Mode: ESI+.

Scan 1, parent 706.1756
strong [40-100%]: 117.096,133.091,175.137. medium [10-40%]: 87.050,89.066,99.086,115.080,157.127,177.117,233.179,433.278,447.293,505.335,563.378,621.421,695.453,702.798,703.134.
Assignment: Formula candidates: C33H38BrFNO10+ 1.00. Observed at 583 s.

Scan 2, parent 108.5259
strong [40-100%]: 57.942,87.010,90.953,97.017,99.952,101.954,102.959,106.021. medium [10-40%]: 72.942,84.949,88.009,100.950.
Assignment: Likely inorganic or metal-containing ion. Estimated probability 0.80. Observed at 743 s.

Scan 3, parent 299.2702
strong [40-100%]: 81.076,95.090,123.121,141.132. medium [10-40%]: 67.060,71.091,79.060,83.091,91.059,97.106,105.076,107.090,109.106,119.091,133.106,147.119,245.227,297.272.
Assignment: Unassigned. Observed at 445 s.

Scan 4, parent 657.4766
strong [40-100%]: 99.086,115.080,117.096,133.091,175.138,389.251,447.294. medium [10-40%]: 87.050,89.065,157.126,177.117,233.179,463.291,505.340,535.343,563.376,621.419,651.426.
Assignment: Ion formula probably C33H69O12+. This spectrum alone may not be enough to confirm it. Some main peaks are unassigned, so the spectrum may be mixed. Observed at 576 s.

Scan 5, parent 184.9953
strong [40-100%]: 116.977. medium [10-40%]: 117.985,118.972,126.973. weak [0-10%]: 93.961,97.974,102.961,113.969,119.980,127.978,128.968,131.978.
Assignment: Likely inorganic or metal-containing ion. Estimated probability 0.80. Observed at 743 s.

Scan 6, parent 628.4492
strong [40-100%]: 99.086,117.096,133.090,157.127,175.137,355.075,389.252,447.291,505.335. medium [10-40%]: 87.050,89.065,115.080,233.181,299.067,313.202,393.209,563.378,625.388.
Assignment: Likely siloxane background ion. A better scan would help confirm this. Estimated probability 0.84. Observed at 542 s.

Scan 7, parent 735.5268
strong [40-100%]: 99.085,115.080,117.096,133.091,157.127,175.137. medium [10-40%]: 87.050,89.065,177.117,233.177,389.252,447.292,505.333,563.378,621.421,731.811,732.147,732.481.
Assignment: Unknown. Observed at 581 s.

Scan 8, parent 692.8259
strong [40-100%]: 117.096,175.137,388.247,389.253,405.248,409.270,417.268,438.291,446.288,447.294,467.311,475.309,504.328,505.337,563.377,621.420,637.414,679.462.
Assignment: Likely inorganic or metal-containing ion. A better scan would help confirm this. Estimated probability 0.70. Observed at 632 s.

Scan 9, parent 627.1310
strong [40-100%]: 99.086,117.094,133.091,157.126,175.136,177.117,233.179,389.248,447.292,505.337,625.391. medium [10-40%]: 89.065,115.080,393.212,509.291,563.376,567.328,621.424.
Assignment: Likely siloxane background ion. A better scan would help confirm this. Estimated probability 0.85. Observed at 542 s.

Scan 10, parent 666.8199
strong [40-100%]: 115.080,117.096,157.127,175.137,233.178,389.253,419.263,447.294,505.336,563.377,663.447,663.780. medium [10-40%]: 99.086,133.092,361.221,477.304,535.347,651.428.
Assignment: Likely inorganic or metal-containing ion. A better scan would help confirm this. Estimated probability 0.54. Observed at 602 s.

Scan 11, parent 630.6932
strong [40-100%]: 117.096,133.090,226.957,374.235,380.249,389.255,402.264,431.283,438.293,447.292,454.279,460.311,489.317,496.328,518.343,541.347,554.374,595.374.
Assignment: Likely inorganic or metal-containing ion. A better scan would help confirm this. Estimated probability 0.70. Observed at 697 s.

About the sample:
Source: Mus musculus
Instrument: impact
Preparation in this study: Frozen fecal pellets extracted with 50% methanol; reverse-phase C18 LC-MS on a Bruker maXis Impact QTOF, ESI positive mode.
Run details: material: feces; infection phase: post; latitude and longitude as deposited: 32.84 N, 117.26 W; health: Chagas disease (infected); method: LC-MS C18 positive ESI, maXis Impact; time: day 64 post-infection; treatment: Trypanosoma cruzi infection (CL+Luc); extract: 50% methanol
MassIVE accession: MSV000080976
